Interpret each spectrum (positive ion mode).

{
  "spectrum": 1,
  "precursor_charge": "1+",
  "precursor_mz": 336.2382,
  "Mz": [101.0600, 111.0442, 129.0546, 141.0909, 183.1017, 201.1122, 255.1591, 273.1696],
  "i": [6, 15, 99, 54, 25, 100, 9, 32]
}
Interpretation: Best ion formula, uncertain: C16H34NO6+. Estimated probability 0.61. Retention 480 s.
Annotated peaks: 101.0600 C5H9O2+ | 111.0442 C6H7O2+ | 129.0546 C6H9O3+ | 141.0909 C8H13O2+ | 183.1017 C10H15O3+ | 255.1591 C14H23O4+ | 273.1696 C14H25O5+

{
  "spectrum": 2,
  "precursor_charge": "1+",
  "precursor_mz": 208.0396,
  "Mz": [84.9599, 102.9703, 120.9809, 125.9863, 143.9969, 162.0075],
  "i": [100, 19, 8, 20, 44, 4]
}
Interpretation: Probably not a sample metabolite as such: calcium adduct ion, CaC7H10N3O2+. Estimated probability 0.80. Retention 523 s.

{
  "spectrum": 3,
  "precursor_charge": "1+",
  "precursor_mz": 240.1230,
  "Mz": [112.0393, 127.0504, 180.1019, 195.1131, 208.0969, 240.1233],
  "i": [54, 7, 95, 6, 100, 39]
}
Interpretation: Best ion formula, uncertain: C12H18NO4+. Estimated probability 0.88. Retention 477 s.
Annotated peaks: 112.0393 C5H6NO2+ | 180.1019 C10H14NO2+ | 208.0969 C11H14NO3+ | 240.1233 C12H18NO4+ precursor

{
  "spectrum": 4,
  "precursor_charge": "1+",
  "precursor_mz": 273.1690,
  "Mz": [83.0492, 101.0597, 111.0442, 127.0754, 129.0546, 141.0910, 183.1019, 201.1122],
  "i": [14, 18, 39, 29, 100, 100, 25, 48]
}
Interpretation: Best ion formula, uncertain: C14H25O5+. Another ion of the same compound would help confirm this. Estimated probability 0.74. Retention 487 s.
Annotated peaks: 83.0492 C5H7O+ | 101.0597 C5H9O2+ | 111.0442 C6H7O2+ | 127.0754 C7H11O2+ | 129.0546 C6H9O3+ | 141.0910 C8H13O2+ | 183.1019 C10H15O3+ | 201.1122 C10H17O4+

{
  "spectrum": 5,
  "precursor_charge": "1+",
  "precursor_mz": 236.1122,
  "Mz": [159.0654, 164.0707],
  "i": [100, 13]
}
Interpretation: [M+NH4]+ of C9H14O6; probably triacetin, CC(=O)OCC(COC(C)=O)OC(C)=O or a near isomer. Estimated probability 0.73. Retention 488 s.
Chance of each structure for C9H14O6 [M+NH4]+: triacetin, CC(=O)OCC(COC(C)=O)OC(C)=O 39% | 1,1-diacetyloxypropan-2-yl acetate, CC(=O)OC(C)C(OC(C)=O)OC(C)=O 4% | not listed 57%
Annotated peaks: 159.0654 C7H11O4+ | 164.0707 C9H10NO2+

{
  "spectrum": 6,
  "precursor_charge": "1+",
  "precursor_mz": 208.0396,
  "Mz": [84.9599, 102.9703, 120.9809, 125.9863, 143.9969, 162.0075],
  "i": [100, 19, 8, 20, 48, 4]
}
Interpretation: Probably not a sample metabolite as such: calcium adduct ion, CaC7H10N3O2+. Estimated probability 0.80. Retention 503 s.

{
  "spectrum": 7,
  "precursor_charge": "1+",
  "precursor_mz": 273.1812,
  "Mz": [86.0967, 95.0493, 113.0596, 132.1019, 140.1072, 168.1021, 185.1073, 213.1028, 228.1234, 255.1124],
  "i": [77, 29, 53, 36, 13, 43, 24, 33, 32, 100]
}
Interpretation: Likely formula C13H24N2O4 ([M+H]+, ion C13H25N2O4+). Class: Carboxylic acids and derivatives. A better scan would help confirm this. Estimated probability 0.89. Retention 496 s.
Annotated peaks: 86.0967 C5H12N+ | 95.0493 C6H7O+ | 113.0596 C6H9O2+ | 132.1019 C6H14NO2+ | 140.1072 C8H14NO+ | 168.1021 C9H14NO2+ | 185.1073 C12H13N2+ | 228.1234 C11H18NO4+

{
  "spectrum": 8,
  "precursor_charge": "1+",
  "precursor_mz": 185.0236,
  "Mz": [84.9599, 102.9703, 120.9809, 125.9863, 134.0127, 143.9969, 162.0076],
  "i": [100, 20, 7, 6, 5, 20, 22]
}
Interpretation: Probably not a sample metabolite as such: calcium adduct ion, CaC5H9N2O3+. Estimated probability 0.93. Retention 501 s.

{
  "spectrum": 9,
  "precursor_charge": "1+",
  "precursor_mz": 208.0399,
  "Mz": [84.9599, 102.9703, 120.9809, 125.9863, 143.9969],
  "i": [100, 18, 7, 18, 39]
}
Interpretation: Probably not a sample metabolite as such: calcium adduct ion, CaC7H10N3O2+. Estimated probability 0.80. Retention 481 s.

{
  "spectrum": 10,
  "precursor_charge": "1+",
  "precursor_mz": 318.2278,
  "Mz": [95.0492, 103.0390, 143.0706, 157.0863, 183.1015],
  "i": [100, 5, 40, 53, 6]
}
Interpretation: Formula candidates: C16H32NO5+, score 0.87. If right, neutral C16H31NO5, [M+H]+. Under C16H32NO5+: peaks explained: 157.0863 C8H13O3+, 143.0706 C7H11O3+, 103.0390 C4H7O3+, 95.0492 C6H7O+. Retention 490 s.

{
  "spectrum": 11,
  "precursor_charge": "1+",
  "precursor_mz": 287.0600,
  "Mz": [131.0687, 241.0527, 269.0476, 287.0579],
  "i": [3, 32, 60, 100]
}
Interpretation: Best ion formula, uncertain: C15H12ClN2O2+. Estimated probability 0.79. Retention 483 s.
Annotated peaks: 241.0527 C14H10ClN2+ | 269.0476 C15H10ClN2O+ | 287.0579 C15H12ClN2O2+ precursor

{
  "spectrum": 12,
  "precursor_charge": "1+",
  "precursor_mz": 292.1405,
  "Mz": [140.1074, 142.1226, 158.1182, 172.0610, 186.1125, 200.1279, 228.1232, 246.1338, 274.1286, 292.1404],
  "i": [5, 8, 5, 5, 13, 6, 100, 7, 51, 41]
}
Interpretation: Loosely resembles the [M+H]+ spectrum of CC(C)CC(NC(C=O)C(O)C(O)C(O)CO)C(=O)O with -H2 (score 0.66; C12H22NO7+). Formula candidates: C12H22NO7+, score 0.62. If right, neutral C12H21NO7, [M+H]+. Under C12H22NO7+: assigned ions: 274.1286 C12H20NO6+, 246.1338 C11H20NO5+, 228.1232 C11H18NO4+, 200.1279 C10H18NO3+, 186.1125 C9H16NO3+, 172.0610 C7H10NO4+, 158.1182 C8H16NO2+, 142.1226 C8H16NO+, 140.1074 C8H14NO+. Retention 500 s.

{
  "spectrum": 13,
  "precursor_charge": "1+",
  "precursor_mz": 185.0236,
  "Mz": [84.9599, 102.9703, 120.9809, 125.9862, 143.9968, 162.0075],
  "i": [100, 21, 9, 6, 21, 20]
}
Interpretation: Probably not a sample metabolite as such: calcium adduct ion, CaC5H9N2O3+. Estimated probability 0.93. Retention 507 s.

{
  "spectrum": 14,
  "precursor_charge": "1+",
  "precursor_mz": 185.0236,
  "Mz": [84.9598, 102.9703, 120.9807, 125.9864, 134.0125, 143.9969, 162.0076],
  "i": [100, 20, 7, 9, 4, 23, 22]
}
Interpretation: Probably not a sample metabolite as such: calcium adduct ion, CaC5H9N2O3+. Estimated probability 0.93. Retention 523 s.

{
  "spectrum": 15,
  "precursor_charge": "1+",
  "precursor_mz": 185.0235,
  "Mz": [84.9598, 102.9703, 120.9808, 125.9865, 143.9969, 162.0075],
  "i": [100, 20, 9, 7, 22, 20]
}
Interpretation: Probably not a sample metabolite as such: calcium adduct ion, CaC5H9N2O3+. Estimated probability 0.93. Retention 513 s.

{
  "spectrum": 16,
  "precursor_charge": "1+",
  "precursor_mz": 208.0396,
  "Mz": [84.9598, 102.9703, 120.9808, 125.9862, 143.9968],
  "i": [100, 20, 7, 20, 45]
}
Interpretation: Probably not a sample metabolite as such: calcium adduct ion, CaC7H10N3O2+. Estimated probability 0.80. Retention 528 s.

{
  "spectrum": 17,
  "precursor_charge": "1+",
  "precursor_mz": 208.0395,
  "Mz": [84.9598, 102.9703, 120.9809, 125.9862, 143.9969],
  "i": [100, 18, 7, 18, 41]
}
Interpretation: Probably not a sample metabolite as such: calcium adduct ion, CaC7H10N3O2+. Estimated probability 0.80. Retention 486 s.

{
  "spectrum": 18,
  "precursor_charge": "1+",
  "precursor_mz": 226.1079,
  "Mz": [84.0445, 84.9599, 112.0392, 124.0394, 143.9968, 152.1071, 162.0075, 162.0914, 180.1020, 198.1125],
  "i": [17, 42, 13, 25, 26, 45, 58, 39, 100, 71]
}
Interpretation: Likely formula C11H15NO4 ([M+H]+, ion C11H16NO4+). Class: Carboxylic acids and derivatives. Estimated probability 0.89. Retention 514 s.
Chance of each structure for C11H15NO4 [M+H]+: CC(C)CC(C(=O)O)N(C=O)c1ccco1 (in silico) 15% | not listed 85%
Annotated peaks: 84.0445 C4H6NO+ | 112.0392 C5H6NO2+ | 124.0394 C6H6NO2+ | 152.1071 C9H14NO+ | 162.0914 C10H12NO+ | 180.1020 C10H14NO2+ | 198.1125 C10H16NO3+

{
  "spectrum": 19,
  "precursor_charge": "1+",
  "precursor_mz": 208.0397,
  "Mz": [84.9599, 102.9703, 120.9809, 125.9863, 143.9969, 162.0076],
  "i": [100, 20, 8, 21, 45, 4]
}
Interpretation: Probably not a sample metabolite as such: calcium adduct ion, CaC7H10N3O2+. Estimated probability 0.80. Retention 497 s.

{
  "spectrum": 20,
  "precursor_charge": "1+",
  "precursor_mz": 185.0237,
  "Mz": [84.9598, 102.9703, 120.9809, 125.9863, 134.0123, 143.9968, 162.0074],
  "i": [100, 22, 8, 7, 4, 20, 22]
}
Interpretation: Probably not a sample metabolite as such: calcium adduct ion, CaC5H9N2O3+. Estimated probability 0.93. Retention 475 s.

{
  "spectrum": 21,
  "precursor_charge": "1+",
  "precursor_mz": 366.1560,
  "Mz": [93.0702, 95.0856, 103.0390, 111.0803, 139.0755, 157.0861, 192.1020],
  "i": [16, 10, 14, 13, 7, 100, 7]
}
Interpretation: Formula candidates: C18H24NO7+, score 0.38. Fragments with one fitting formula: 157.0861 C8H13O3+, 103.0390 C4H7O3+, 95.0856 C7H11+, 93.0702 C7H9+. Retention 521 s.

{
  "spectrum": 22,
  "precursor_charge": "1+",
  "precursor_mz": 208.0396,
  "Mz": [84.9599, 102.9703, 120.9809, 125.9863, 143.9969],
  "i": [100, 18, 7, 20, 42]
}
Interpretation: Probably not a sample metabolite as such: calcium adduct ion, CaC7H10N3O2+. Estimated probability 0.80. Retention 476 s.

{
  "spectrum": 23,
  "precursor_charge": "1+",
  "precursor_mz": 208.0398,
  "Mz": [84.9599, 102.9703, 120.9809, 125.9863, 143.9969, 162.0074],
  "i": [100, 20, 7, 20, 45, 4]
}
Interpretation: Probably not a sample metabolite as such: calcium adduct ion, CaC7H10N3O2+. Estimated probability 0.80. Retention 508 s.

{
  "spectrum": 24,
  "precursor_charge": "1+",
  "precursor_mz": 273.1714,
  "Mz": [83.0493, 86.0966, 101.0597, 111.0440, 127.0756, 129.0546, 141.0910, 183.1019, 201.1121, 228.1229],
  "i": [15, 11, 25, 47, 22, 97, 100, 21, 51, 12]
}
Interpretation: Fragments with one fitting formula: 127.0756 C7H11O2+, 86.0966 C5H12N+, 83.0493 C5H7O+. Retention 488 s.

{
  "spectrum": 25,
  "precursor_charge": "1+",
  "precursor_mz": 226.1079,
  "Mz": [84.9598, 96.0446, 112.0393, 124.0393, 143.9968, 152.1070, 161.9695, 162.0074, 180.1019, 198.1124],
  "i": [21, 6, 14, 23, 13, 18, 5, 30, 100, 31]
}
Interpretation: Likely formula C11H15NO4 ([M+H]+, ion C11H16NO4+). Class: Carboxylic acids and derivatives. Estimated probability 0.89. Retention 530 s.
Chance of each structure for C11H15NO4 [M+H]+: CC(C)CC(C(=O)O)N(C=O)c1ccco1 (in silico) 15% | not listed 85%
Annotated peaks: 96.0446 C5H6NO+ | 112.0393 C5H6NO2+ | 124.0393 C6H6NO2+ | 152.1070 C9H14NO+ | 180.1019 C10H14NO2+ | 198.1124 C10H16NO3+

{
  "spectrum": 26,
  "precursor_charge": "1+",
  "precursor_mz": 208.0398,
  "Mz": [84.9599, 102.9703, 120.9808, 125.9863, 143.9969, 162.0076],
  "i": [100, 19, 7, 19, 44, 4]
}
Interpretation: Probably not a sample metabolite as such: calcium adduct ion, CaC7H10N3O2+. Estimated probability 0.80. Retention 471 s.

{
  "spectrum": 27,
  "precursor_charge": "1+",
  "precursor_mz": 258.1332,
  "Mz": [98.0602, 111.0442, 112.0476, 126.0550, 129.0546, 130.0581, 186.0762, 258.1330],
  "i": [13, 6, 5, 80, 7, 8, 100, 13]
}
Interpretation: Formula candidates: C12H20NO5+, score 0.85. Under C12H20NO5+: peaks explained: 186.0762 C8H12NO4+, 129.0546 C6H9O3+, 126.0550 C6H8NO2+, 111.0442 C6H7O2+, 98.0602 C5H8NO+. Retention 472 s.

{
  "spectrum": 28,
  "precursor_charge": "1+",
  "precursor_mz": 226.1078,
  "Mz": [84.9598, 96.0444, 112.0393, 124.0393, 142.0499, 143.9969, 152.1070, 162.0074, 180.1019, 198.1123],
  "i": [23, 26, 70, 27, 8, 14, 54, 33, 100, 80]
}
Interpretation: Likely formula C11H15NO4 ([M+H]+, ion C11H16NO4+). Class: Carboxylic acids and derivatives. Estimated probability 0.89. Retention 525 s.
Chance of each structure for C11H15NO4 [M+H]+: CC(C)CC(C(=O)O)N(C=O)c1ccco1 (in silico) 15% | not listed 85%
Annotated peaks: 96.0444 C5H6NO+ | 112.0393 C5H6NO2+ | 124.0393 C6H6NO2+ | 142.0499 C6H8NO3+ | 152.1070 C9H14NO+ | 180.1019 C10H14NO2+ | 198.1123 C10H16NO3+

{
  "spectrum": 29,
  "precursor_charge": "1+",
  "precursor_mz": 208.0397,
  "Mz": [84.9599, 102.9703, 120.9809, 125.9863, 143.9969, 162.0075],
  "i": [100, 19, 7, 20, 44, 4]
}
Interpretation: Probably not a sample metabolite as such: calcium adduct ion, CaC7H10N3O2+. Estimated probability 0.80. Retention 513 s.

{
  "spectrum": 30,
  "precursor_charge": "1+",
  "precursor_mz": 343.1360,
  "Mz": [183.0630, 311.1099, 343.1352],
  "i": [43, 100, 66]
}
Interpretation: Best ion formula, uncertain: C14H24NaO8+. Estimated probability 0.85. Retention 499 s.
Chance of each structure for C14H24O8 [M+Na]+: COC1CC(=O)OC(C)C1OC1OC(C)C(O)C(OC)C1O 46% | not listed 54%
Annotated peaks: 183.0630 C7H12NaO4+ | 311.1099 C13H20NaO7+ | 343.1352 C14H24NaO8+ precursor

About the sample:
Organism: Serratia plymuthica
MS platform: Q-Exactive
Preparation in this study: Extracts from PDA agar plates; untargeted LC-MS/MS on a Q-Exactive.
Medium: PDA agar
Treatment: monoculture
Project: Fusarium - Serratia Interaction
